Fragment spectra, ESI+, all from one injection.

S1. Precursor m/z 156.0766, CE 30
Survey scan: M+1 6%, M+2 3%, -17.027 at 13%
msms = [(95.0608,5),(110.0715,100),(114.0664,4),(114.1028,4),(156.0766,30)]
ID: [M+H]+ of C6H9N3O2, probably histidine, NC(Cc1c[nH]cn1)C(=O)O. Class: Carboxylic acids and derivatives. It comes off at 17.6 min.
Peaks:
95.0608 C5H7N2+ (loss of CH3NO2)
110.0715 C5H8N3+ histidine immonium
156.0766 precursor
Possible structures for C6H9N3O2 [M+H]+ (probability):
histidine, NC(Cc1c[nH]cn1)C(=O)O (89%)
not listed (11%)

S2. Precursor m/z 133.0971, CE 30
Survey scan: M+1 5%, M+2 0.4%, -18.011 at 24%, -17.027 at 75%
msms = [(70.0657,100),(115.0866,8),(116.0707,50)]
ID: [M+H]+ of C5H12N2O2, probably Ornithine, NCCCC(N)C(=O)O. Class: Carboxylic acids and derivatives. It comes off at 17.6 min.
Peaks:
70.0657 C4H8N+ (loss of CH5NO2)
115.0866 C5H11N2O+ (loss of H2O)
116.0707 C5H10NO2+ (loss of NH3)
Possible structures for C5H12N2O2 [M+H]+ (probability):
Ornithine, NCCCC(N)C(=O)O (83%)
not listed (17%)

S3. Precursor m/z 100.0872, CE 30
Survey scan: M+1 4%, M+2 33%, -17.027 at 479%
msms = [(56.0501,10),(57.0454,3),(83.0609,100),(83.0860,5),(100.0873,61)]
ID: C4H10N3+; most likely C4H9N3 as [M+H]+. No structure assigned. It comes off at 17.6 min.
Peaks:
56.0501 C3H6N+ (loss of CH4N2)
83.0609 C4H7N2+ (loss of NH3)
100.0873 precursor

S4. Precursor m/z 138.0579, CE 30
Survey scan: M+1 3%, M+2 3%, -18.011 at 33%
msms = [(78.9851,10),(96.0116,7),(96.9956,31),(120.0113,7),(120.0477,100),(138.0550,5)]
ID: Losses from the precursor: H2O to 120.0477, C3H9N to 78.9851. It comes off at 17.6 min.

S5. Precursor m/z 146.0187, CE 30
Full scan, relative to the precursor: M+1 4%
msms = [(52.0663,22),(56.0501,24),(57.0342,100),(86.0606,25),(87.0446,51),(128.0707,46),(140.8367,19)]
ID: Unassigned. It comes off at 17.6 min.

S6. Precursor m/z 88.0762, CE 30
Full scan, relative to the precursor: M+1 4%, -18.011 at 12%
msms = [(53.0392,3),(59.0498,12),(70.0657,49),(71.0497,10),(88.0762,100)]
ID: C4H10NO+; most likely C4H9NO as [M+H]+. No structure assigned. It comes off at 17.6 min.
Peaks:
53.0392 C4H5+ (loss of H2O + NH3)
59.0498 C3H7O+ (loss of CH3N)
70.0657 C4H8N+ (loss of H2O)
71.0497 C4H7O+ (loss of NH3)
88.0762 precursor
Possible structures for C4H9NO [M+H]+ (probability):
3-aminobut-3-en-2-ol, C=C(N)C(C)O (12%)
1-aminobut-3-en-1-ol, C=CCC(N)O (4%)
2-methylazetidin-2-ol, CC1(O)CCN1 (4%)
not listed (80%)

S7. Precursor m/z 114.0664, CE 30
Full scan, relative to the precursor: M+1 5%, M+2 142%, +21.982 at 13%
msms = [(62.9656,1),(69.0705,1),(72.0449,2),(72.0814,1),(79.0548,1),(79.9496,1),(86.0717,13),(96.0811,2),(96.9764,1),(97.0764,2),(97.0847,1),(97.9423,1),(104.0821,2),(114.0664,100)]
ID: Tentatively Creatinine, CN1CC(=O)NC1=N or a related isomer (C4H7N3O, [M+H]+). Class: Carboxylic acids and derivatives. It comes off at 17.6 min.
Peaks:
72.0449 C3H6NO+ (loss of CH2N2)
86.0717 C3H8N3+ (loss of CO)
114.0664 precursor
Possible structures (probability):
Creatinine, CN1CC(=O)NC1=N as [M+H]+ (38%)
Creatine, CN(CC(=O)O)C(=N)N as [M+H-H2O]+ (7%)
not listed (55%)

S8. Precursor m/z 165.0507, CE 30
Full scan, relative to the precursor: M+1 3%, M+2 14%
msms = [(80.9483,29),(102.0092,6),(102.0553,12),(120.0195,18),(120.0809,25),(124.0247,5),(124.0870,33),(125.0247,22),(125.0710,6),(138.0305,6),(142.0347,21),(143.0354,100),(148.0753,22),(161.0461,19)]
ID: Reads as magnesium adduct ion (MgC6H9N2O2+). A better scan would help confirm this. It comes off at 17.6 min.

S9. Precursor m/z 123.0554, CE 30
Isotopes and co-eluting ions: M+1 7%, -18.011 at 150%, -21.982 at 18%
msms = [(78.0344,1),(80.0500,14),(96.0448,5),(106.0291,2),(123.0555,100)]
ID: [M+H]+ of C6H6N2O; best candidate, uncertain: Nicotinamide, NC(=O)c1cccnc1. Class: Pyridines and derivatives. It comes off at 17.6 min.
Peaks:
78.0344 C5H4N+ (loss of CH3NO)
80.0500 C5H6N+ (loss of HNCO)
96.0448 C5H6NO+ (loss of HCN)
106.0291 C6H4NO+ (loss of NH3)
123.0555 precursor
Possible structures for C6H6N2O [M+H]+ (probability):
Nicotinamide, NC(=O)c1cccnc1 (64%)
not listed (36%)

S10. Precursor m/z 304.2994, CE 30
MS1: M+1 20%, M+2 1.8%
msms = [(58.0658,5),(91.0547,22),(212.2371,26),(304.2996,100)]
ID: Tentatively Benzododecinium, CCCCCCCCCCCC[N+](C)(C)Cc1ccccc1 or a related isomer (C21H38N, [M]+). Class: Benzene and substituted derivatives. It comes off at 17.6 min.
Peaks:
58.0658 C3H8N+
91.0547 C7H7+
212.2371 C14H30N+ (loss of C7H8)
304.2996 precursor
Possible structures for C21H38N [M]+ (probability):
Benzododecinium, CCCCCCCCCCCC[N+](C)(C)Cc1ccccc1 (53%)
not listed (47%)

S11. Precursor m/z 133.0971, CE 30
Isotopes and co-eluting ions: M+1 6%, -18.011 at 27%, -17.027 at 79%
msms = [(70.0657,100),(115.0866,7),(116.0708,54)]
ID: [M+H]+ of C5H12N2O2, probably Ornithine, NCCCC(N)C(=O)O. Class: Carboxylic acids and derivatives. It comes off at 17.6 min.
Peaks:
70.0657 C4H8N+ (loss of CH5NO2)
115.0866 C5H11N2O+ (loss of H2O)
116.0708 C5H10NO2+ (loss of NH3)
Possible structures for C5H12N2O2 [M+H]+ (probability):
Ornithine, NCCCC(N)C(=O)O (83%)
not listed (17%)

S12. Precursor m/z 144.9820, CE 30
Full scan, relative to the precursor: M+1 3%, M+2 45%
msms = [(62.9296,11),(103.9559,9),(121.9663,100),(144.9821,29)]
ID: Likely inorganic or metal-containing ion. It comes off at 17.6 min.

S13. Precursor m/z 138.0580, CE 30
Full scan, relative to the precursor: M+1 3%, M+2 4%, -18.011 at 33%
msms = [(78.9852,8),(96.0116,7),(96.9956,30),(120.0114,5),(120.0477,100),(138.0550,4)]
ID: Tentative formulas, best first: C4H12NO2S+ 0.83. The first would be C4H11NO2S as [M+H]+. If C4H12NO2S+: fragments: 120.0477 C4H10NOS+, 96.0116 CH6NO2S+, 78.9852 CH3O2S+. Losses from the precursor: H2O to 120.0477. It comes off at 17.6 min.

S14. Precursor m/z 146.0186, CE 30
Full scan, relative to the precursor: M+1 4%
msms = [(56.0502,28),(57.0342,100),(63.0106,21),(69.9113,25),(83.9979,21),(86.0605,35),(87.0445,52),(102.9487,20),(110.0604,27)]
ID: No confident match or formula. It comes off at 17.7 min.

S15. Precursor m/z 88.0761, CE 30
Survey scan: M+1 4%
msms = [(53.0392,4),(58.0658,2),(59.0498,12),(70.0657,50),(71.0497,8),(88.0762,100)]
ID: C4H10NO+; most likely C4H9NO as [M+H]+. No structure assigned. It comes off at 17.7 min.
Peaks:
53.0392 C4H5+ (loss of H2O + NH3)
58.0658 C3H8N+ (loss of CH2O)
59.0498 C3H7O+ (loss of CH3N)
70.0657 C4H8N+ (loss of H2O)
71.0497 C4H7O+ (loss of NH3)
88.0762 precursor
Possible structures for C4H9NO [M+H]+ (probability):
3-aminobut-3-en-2-ol, C=C(N)C(C)O (12%)
1-aminobut-3-en-1-ol, C=CCC(N)O (4%)
2-methylazetidin-2-ol, CC1(O)CCN1 (4%)
not listed (80%)

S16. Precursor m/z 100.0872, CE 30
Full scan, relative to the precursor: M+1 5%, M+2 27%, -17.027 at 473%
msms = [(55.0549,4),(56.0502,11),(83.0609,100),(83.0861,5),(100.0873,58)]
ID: C4H10N3+; most likely C4H9N3 as [M+H]+. No structure assigned. It comes off at 17.7 min.
Peaks:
56.0502 C3H6N+ (loss of CH4N2)
83.0609 C4H7N2+ (loss of NH3)
100.0873 precursor

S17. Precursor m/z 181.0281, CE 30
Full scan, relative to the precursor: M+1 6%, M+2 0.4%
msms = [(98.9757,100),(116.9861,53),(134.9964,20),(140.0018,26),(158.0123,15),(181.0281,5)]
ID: Reads as calcium adduct ion (CaC6H9N2O2+). It comes off at 17.7 min.

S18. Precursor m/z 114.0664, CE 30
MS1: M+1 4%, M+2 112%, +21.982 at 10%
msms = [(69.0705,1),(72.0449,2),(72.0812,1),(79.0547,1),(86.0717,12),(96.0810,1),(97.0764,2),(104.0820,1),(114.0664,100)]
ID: Tentatively Creatinine, CN1CC(=O)NC1=N or a related isomer (C4H7N3O, [M+H]+). Class: Carboxylic acids and derivatives. It comes off at 17.7 min.
Peaks:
72.0449 C3H6NO+ (loss of CH2N2)
86.0717 C3H8N3+ (loss of CO)
114.0664 precursor
Possible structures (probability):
Creatinine, CN1CC(=O)NC1=N as [M+H]+ (38%)
Creatine, CN(CC(=O)O)C(=N)N as [M+H-H2O]+ (7%)
not listed (55%)

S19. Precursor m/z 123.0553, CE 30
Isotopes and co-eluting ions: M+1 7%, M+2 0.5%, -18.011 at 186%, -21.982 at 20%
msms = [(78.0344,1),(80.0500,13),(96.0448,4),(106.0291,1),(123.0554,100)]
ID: [M+H]+ of C6H6N2O; best candidate, uncertain: Nicotinamide, NC(=O)c1cccnc1. Class: Pyridines and derivatives. It comes off at 17.7 min.
Peaks:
78.0344 C5H4N+ (loss of CH3NO)
80.0500 C5H6N+ (loss of HNCO)
96.0448 C5H6NO+ (loss of HCN)
106.0291 C6H4NO+ (loss of NH3)
123.0554 precursor
Possible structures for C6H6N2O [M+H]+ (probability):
Nicotinamide, NC(=O)c1cccnc1 (65%)
not listed (35%)

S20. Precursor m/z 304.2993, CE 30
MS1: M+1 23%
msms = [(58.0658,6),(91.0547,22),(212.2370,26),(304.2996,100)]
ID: Tentatively Benzododecinium, CCCCCCCCCCCC[N+](C)(C)Cc1ccccc1 or a related isomer (C21H38N, [M]+). It comes off at 17.7 min.
Peaks:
58.0658 C3H8N+
91.0547 C7H7+
212.2370 C14H30N+ (loss of C7H8)
304.2996 precursor
Possible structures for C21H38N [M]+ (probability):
Benzododecinium, CCCCCCCCCCCC[N+](C)(C)Cc1ccccc1 (53%)
not listed (47%)

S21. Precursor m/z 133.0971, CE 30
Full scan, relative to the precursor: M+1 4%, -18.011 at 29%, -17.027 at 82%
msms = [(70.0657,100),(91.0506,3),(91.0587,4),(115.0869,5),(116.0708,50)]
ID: [M+H]+ of C5H12N2O2, probably Ornithine, NCCCC(N)C(=O)O. Class: Carboxylic acids and derivatives. It comes off at 17.7 min.
Peaks:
70.0657 C4H8N+ (loss of CH5NO2)
115.0869 C5H11N2O+ (loss of H2O)
116.0708 C5H10NO2+ (loss of NH3)
Possible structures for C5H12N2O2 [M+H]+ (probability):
Ornithine, NCCCC(N)C(=O)O (83%)
not listed (17%)

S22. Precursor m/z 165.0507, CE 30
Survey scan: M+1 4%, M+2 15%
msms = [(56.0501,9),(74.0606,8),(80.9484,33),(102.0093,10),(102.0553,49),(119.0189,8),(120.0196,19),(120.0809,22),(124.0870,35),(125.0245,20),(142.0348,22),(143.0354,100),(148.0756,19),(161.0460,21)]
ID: Reads as magnesium adduct ion (MgC6H9N2O2+). A better scan would help confirm this. It comes off at 17.7 min.

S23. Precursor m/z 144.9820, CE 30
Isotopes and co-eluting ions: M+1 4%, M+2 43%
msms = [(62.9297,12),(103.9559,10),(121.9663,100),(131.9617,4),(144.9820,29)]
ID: Likely inorganic or metal-containing ion. It comes off at 17.7 min.

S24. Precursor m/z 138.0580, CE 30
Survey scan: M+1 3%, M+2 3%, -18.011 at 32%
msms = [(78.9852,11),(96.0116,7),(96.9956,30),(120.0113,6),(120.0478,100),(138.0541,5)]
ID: Tentative formulas, best first: C4H12NO2S+ 0.83. The first would be C4H11NO2S as [M+H]+. If C4H12NO2S+: main product ions: 120.0478 C4H10NOS+, 96.0116 CH6NO2S+, 78.9852 CH3O2S+. Losses from the precursor: H2O to 120.0478, C3H9N to 78.9852. It comes off at 17.7 min.

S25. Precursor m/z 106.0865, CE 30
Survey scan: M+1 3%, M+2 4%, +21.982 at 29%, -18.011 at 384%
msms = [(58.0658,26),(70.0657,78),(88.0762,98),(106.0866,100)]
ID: [M+H]+ of C4H11NO2; best candidate, uncertain: Diethanolamine, OCCNCCO. It comes off at 17.7 min.
Peaks:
58.0658 C3H8N+ (loss of CH4O2)
70.0657 C4H8N+ (loss of 2 H2O)
88.0762 C4H10NO+ (loss of H2O)
106.0866 precursor
Possible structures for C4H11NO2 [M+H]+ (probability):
Diethanolamine, OCCNCCO (62%)
not listed (38%)

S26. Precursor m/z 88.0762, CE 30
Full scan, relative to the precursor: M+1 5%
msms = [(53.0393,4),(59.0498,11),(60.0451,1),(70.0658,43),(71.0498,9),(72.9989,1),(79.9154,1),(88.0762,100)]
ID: C4H10NO+; most likely C4H9NO as [M+H]+. No structure assigned. It comes off at 17.7 min.
Peaks:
53.0393 C4H5+ (loss of H2O + NH3)
59.0498 C3H7O+ (loss of CH3N)
70.0658 C4H8N+ (loss of H2O)
71.0498 C4H7O+ (loss of NH3)
88.0762 precursor
Possible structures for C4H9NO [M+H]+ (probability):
3-aminobut-3-en-2-ol, C=C(N)C(C)O (12%)
1-aminobut-3-en-1-ol, C=CCC(N)O (4%)
2-methylazetidin-2-ol, CC1(O)CCN1 (4%)
not listed (80%)

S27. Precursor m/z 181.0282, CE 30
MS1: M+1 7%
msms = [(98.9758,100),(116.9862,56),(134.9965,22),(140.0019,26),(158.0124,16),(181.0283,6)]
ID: Reads as calcium adduct ion (CaC6H9N2O2+). It comes off at 17.7 min.

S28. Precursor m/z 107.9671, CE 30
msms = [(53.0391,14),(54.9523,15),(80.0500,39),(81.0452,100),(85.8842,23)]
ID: Not annotated. It comes off at 17.7 min.

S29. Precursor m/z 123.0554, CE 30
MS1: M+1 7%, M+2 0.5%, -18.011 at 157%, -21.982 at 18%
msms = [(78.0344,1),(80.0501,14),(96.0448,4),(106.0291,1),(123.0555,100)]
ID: [M+H]+ of C6H6N2O; best candidate, uncertain: Nicotinamide, NC(=O)c1cccnc1. It comes off at 17.7 min.
Peaks:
80.0501 C5H6N+ (loss of HNCO)
96.0448 C5H6NO+ (loss of HCN)
106.0291 C6H4NO+ (loss of NH3)
123.0555 precursor
Possible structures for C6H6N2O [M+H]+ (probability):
Nicotinamide, NC(=O)c1cccnc1 (64%)
not listed (36%)

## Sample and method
Source: Mus musculus
Instrument: Thermo Q Exactive HF-X Orbitrap
Method: HILIC positive mode
Treatment: fed (control)
Material: Liver
Genotype: wild type
Extract: acetonitrile/methanol/water 4/4/2
This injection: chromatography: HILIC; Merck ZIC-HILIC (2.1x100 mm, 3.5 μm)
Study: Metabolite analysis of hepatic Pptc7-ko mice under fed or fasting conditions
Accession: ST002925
